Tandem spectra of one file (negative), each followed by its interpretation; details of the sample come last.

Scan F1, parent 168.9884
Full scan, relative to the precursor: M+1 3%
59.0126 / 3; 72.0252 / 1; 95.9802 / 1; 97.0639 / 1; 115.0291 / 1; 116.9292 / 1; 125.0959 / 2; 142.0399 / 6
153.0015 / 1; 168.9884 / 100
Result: Likely inorganic or metal-containing ion. This scan alone may not settle the call. Observed at 63 s. Energy setting: 30.

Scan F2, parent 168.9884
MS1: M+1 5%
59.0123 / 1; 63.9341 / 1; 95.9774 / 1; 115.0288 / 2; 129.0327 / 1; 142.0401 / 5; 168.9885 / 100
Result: Likely inorganic or metal-containing ion. This scan alone may not settle the call. Observed at 42 s. Energy setting: 30.

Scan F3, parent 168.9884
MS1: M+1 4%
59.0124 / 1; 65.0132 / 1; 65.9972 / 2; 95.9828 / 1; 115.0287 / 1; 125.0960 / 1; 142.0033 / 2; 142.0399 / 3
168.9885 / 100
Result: Likely inorganic or metal-containing ion. This scan alone may not settle the call. Observed at 47 s. Energy setting: 30.

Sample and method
Species: Homo sapiens
Acquired on: Thermo Q Exactive Plus Orbitrap
Preparation in this study: Cells quenched on dry ice with acidified ACN/MeOH/water plus 15N5-ADP; HILIC amide column, Q Exactive Plus, negative mode, full MS 60-900 m/z with data-dependent MS2.
Material: cell culture medium
Genotype: wild type
Time: end of labelling (14.5 h)
Strain: H441
Method: HILIC amide, negative mode, 1,2-13C-glucose labelling
Treatment: KEAP1 inhibitor
Study: NRF2 supports non-small cell lung cancer growth independently of CBP/p300-enhanced glutathione synthesis: Using 1,2-13C-glucose to measure PPP Flux in A549 cells (Part 3 of 3)
